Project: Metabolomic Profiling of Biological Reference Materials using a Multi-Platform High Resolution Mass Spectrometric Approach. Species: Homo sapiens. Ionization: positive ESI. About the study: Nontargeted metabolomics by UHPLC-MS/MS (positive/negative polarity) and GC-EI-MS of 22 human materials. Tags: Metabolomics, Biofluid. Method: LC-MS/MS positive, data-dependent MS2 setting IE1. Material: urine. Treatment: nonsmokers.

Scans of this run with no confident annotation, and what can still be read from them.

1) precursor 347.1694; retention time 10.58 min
171.1014 100 C9H15O3+
153.1271 31 C10H17O+
303.0767 23
141.0184 16 C6H5O4+
186.0188 14
329.2108 12
85.0284 11 C4H5O2+
135.1173 7 C10H15+
92.0825 7
162.0546 6
159.8011 6
171.1383 6 C10H19O2+
105.0703 5 C8H9+
311.1972 5
79.0142 5
Result: Tentative composition C16H27O8+. This ion alone may not settle the call.

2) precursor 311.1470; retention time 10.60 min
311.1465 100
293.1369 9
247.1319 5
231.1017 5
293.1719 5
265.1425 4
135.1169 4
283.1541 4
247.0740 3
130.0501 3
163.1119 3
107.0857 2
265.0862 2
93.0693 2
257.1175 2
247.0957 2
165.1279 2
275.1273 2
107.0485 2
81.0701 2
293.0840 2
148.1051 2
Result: Neutral losses: H2O to 293.1369, CH2O2 to 265.1425, CH2O2 + H2O to 247.1319. Low-mass fragments fit 165.1279 C11H17O+, 135.1169 C10H15+, 130.0501 C5H8NO3+, 107.0857 C8H11+, 93.0693 C7H9+, 81.0701 C6H9+.

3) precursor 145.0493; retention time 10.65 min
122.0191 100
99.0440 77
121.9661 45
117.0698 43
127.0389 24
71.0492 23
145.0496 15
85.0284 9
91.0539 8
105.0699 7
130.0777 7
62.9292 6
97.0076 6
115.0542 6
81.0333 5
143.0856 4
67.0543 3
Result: Ion formula C6H9O4+; adduct and structure open.

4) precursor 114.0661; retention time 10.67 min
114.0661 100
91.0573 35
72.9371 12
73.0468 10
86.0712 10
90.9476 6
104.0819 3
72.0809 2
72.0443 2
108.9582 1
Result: Tentative composition C4H8N3O+. The call may need more than this one scan.

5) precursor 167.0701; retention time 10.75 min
149.1325 100
167.0700 76 C9H11O3+ precursor
107.0855 62
69.0699 48 C5H9+ (C4H2O3 lost)
71.0856 40
93.0698 34 C7H9+ (C2H2O3 lost)
124.0507 34
121.1011 33
99.0804 31
83.0490 28 C5H7O+ (C4H4O2 lost)
81.0699 27 C6H9+ (C3H2O3 lost)
121.0648 25 C8H9O+ (CH2O2 lost)
149.0963 25
79.0543 19 C6H7+ (C3H4O3 lost)
67.0543 18 C5H7+
125.0707 18
97.0649 17 C6H9O+ (C3H2O2 lost)
111.0804 16 C7H11O+ (C2O2 lost)
139.1121 15
125.0595 15 C7H9O2+ (C2H2O lost)
142.0611 14
71.0492 13 C4H7O+ (C5H4O2 lost)
Result: Ion formula C9H11O3+; adduct and structure open.

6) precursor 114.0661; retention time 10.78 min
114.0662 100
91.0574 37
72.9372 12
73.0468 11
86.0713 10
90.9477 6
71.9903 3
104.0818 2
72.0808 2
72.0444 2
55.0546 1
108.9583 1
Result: Tentative composition C4H8N3O+. The call may need more than this one scan.

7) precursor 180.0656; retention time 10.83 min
105.0335 100 C7H5O+ (C2H5NO2 lost)
180.0639 29 C9H10NO3+ precursor
152.0704 12 C8H10NO2+ (CO lost)
96.0158 7
138.0914 5
152.1066 5
120.0886 5
108.0441 4 C6H6NO+ (C3H4O2 lost)
111.1162 4
106.0731 3
95.0127 3
162.1004 3
81.1160 3
119.0859 3
Result: Likely formula C9H9NO3 ([M+H]+, ion C9H10NO3+). This scan alone may not settle the call.
Possible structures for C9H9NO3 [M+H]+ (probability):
  0.32 Hippuric acid, O=C(O)CNC(=O)c1ccccc1
  0.07 Adrenochrome, CN1CC(O)C2=CC(=O)C(=O)C=C21
  0.61 something else

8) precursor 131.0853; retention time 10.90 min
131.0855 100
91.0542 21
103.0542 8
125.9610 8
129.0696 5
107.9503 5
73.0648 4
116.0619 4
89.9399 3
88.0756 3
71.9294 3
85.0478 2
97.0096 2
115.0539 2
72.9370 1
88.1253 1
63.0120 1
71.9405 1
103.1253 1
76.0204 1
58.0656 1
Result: Ion formula C10H11+; adduct and structure open.

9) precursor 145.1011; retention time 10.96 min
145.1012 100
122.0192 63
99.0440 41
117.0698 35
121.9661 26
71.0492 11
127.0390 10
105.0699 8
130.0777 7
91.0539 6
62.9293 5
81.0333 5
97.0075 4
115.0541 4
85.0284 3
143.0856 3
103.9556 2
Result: Tentative composition C11H13+.

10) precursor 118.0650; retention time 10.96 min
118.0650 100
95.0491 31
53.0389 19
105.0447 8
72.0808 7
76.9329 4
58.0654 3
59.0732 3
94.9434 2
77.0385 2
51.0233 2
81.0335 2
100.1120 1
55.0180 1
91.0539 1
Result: Ion formula C8H8N+; adduct and structure open.

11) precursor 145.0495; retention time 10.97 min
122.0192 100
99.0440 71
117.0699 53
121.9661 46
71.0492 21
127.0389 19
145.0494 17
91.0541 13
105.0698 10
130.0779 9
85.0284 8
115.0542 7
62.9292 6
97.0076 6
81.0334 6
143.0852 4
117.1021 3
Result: Ion formula C6H9O4+; adduct and structure open.

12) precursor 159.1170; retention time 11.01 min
159.1167 100 C12H15+ precursor
117.0698 70 C9H9+ (C3H6 lost)
131.0855 26 C10H11+ (C2H4 lost)
131.1178 18
85.0284 13
117.9595 10
128.9508 8
91.0541 7 C7H7+ (C5H8 lost)
95.0127 5
55.9347 5
55.0546 5 C4H7+
135.9703 4
141.0183 4
146.9613 4
135.9454 3
76.9330 2
153.9561 2
105.0698 2
Result: Tentative composition C12H15+.

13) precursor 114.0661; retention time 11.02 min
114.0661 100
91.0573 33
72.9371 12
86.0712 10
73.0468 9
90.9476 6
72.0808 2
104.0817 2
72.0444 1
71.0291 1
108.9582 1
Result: Tentative composition C4H8N3O+. The call may need more than this one scan.

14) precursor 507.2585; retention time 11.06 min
331.2266 100 C21H31O3+
271.2054 72 C19H27O+
147.0440 67 C9H7O2+
313.2159 62 C21H29O2+
313.1792 48 C20H25O3+
331.1887 28
295.2057 25 C21H27O+
295.1691 21 C20H23O2+
253.1952 15 C19H25+
283.2066 14
489.2493 11 C27H37O8+ (H2O lost)
141.0187 11 C6H5O4+
255.1733 9 C18H23O+
161.0600 9 C10H9O2+
331.1542 8 C19H23O5+
331.0812 6
159.0293 6 C6H7O5+
161.0968 6 C11H13O+
155.0853 6 C12H11+
85.0285 5 C4H5O2+
253.1579 5 C18H21O+
434.0207 5
Result: Likely formula C27H38O9 ([M+H]+, ion C27H39O9+).

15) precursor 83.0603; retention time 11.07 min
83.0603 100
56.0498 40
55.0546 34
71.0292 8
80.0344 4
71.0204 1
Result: Likely formula C4H6N2 ([M+H]+, ion C4H7N2+).

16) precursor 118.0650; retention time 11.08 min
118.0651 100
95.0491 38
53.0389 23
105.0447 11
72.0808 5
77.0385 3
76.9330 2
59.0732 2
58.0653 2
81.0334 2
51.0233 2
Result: Ion formula C8H8N+; adduct and structure open.

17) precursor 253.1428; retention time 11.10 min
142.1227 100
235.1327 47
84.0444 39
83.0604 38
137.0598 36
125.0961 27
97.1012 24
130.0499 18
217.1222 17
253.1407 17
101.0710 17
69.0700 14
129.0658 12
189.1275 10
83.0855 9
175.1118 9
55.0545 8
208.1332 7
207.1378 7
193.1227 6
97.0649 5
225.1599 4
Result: Ion formula C14H21O4+; adduct and structure open. This ion alone may not settle the call. Some main peaks are unassigned, so the spectrum may be mixed.

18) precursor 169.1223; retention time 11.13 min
141.0699 100
109.1012 73 C8H13+ (C2H4O2 lost)
81.0697 42 C6H9+ (C4H8O2 lost)
141.1271 36 C9H17O+ (CO lost)
169.1219 30 C10H17O2+ precursor
133.1012 26 C10H13+ (2 H2O lost)
67.0544 23 C5H7+
123.1167 21 C9H15+ (CH2O2 lost)
151.1118 20 C10H15O+ (H2O lost)
71.0491 19 C4H7O+ (C6H10O lost)
69.0698 18 C5H9+
107.0853 17 C8H11+ (C2H6O2 lost)
151.0390 16
95.0853 15 C7H11+ (C3H6O2 lost)
113.0597 14 C6H9O2+ (C4H8 lost)
151.0216 14
55.0545 14 C4H7+
109.0643 14 C7H9O+ (C3H8O lost)
99.0443 12 C5H7O2+ (C5H10 lost)
85.0281 11 C4H5O2+ (C6H12 lost)
105.0700 11 C8H9+ (C2H8O2 lost)
123.0803 11 C8H11O+ (C2H6O lost)
Result: Likely formula C10H16O2 ([M+H]+, ion C10H17O2+).
Possible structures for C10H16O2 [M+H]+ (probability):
  0.13 Jasmine lactone, CCC=CCC1CCCC(=O)O1
  0.04 UNII-X12NB2ST6R, CCC=CCCC1CCC(=O)O1
  0.83 something else

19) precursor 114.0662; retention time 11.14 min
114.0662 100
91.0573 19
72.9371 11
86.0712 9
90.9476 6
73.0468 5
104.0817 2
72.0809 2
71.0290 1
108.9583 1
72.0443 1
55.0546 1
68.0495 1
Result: Tentative composition C4H8N3O+. The call may need more than this one scan.

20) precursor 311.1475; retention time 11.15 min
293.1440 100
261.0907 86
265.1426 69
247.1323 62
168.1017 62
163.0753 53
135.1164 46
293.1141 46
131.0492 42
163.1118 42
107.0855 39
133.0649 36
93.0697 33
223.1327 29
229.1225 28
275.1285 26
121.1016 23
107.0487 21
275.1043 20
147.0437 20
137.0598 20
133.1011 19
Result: Neutral losses: CH2O2 to 265.1426, CH2O2 + H2O to 247.1323, C6H8O6 to 135.1164. Low-mass fragments fit 163.1118 C11H15O+, 137.0598 C8H9O2+, 135.1164 C10H15+, 133.1011 C10H13+, 121.1016 C9H13+, 107.0855 C8H11+, 107.0487 C7H7O+, 93.0697 C7H9+.

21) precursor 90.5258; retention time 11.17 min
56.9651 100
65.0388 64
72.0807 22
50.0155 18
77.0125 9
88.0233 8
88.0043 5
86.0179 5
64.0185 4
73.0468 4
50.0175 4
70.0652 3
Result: Not annotated.

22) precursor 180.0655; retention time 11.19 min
105.0336 100 C7H5O+ (C2H5NO2 lost)
180.0634 20 C9H10NO3+ precursor
152.0707 13 C8H10NO2+ (CO lost)
108.0441 11 C6H6NO+ (C3H4O2 lost)
138.0913 11
145.0523 9
56.9650 9
175.0276 8
113.9635 6
134.0958 5
162.0903 5
118.8710 5
92.0816 4
95.0485 4 C6H7O+ (C3H3NO2 lost)
98.8553 4
Result: Tentatively Hippuric acid, O=C(O)CNC(=O)c1ccccc1 (C9H9NO3, [M+H]+). This scan alone may not settle the call.
Possible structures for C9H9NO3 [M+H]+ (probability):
  0.58 Hippuric acid, O=C(O)CNC(=O)c1ccccc1
  0.42 something else
